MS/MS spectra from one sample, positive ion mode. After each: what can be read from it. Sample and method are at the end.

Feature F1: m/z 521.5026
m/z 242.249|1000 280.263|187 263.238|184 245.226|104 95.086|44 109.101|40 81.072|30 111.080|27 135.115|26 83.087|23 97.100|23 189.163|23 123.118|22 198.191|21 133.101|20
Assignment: Candidate ion formulas, none certain: C33H65N2O2+ (80% of fragment height). tR 8.4 min.

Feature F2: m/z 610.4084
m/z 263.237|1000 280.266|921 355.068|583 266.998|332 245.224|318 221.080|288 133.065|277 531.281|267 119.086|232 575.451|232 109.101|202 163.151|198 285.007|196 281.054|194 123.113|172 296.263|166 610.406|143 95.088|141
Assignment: Low-mass fragments fit 119.086 C9H11+. tR 8.4 min.

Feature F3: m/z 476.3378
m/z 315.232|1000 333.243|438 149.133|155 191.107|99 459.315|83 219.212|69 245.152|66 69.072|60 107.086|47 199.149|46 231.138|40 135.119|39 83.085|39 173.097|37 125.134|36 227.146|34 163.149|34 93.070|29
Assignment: [M+NH4]+ of C28H42O5; a weak lead is Chaxine B, CC(C)C(C)C=CC(C)C1CCC2C(=CC(=O)OC3(C)CCC(O)CC3=O)C(=O)CCC21C or something close to it. Estimated probability 0.51. tR 8.4 min.
Peak assignments: m/z 333.243 C21H33O3+ loss of C7H13NO2 | m/z 315.232 C21H31O2+ loss of C7H15NO3 | m/z 245.152 C16H21O2+ | m/z 231.138 C15H19O2+ | m/z 219.212 C16H27+ | m/z 199.149 C15H19+ | m/z 191.107 C12H15O2+ | m/z 149.133 C11H17+ | m/z 107.086 C8H11+
Chance of each structure for C28H42O5 [M+NH4]+: Chaxine B, CC(C)C(C)C=CC(C)C1CCC2C(=CC(=O)OC3(C)CCC(O)CC3=O)C(=O)CCC21C 41% | CC(C)C(C)C=CC(C)C1CCC2C(=CC(=O)OC3CCC(C)(O)C(=O)C3)C(=O)CCC21C 6% | something else 53%

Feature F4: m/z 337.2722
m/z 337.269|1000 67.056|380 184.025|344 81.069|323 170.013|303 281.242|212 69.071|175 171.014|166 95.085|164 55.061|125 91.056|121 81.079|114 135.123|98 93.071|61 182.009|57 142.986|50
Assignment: Tentative composition C21H37O3+. Another ion of the same compound would help confirm this. tR 8.4 min.

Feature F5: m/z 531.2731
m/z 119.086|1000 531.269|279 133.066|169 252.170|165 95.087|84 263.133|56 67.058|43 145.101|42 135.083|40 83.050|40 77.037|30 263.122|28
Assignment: Low-mass fragments fit 119.086 C9H11+, 95.087 C7H11+. tR 8.4 min.

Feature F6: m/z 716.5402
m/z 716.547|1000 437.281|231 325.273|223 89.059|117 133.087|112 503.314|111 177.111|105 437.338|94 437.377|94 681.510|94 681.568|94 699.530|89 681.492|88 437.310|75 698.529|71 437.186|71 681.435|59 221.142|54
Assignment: Losses from the precursor: H2O to 698.529. Low-mass fragments fit 89.059 C4H9O2+. Often a marker: 89.059 (polyethylene glycol unit); isomers are possible. tR 8.4 min.

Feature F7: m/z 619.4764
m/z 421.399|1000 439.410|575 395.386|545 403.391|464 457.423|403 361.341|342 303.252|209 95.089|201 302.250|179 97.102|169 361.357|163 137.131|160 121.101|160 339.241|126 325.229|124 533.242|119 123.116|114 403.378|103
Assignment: Tentative composition C34H67O9+. tR 8.5 min.

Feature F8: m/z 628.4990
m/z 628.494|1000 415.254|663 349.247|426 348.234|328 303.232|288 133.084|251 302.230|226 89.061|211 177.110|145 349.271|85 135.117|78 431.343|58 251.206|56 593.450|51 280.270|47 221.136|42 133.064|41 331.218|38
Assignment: Tentative composition C32H70NO10+. A better scan would help confirm this. Estimated probability 0.73. tR 8.5 min.
Peak assignments: m/z 628.494 C32H70NO10+ precursor | m/z 415.254 C18H39O10+ | m/z 303.232 C20H31O2+ | m/z 302.230 C16H32NO4+ | m/z 221.136 C10H21O5+ | m/z 135.117 C10H15+ | m/z 133.064 C9H9O+ | m/z 89.061 C4H9O2+

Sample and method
Source given for the study: unidentified soil organisms
Acquired on: TripleTOF 5600
Material: soil
Method: positive mode, TripleTOF 5600
Data set: Nitrogen deposition soil samples
MassIVE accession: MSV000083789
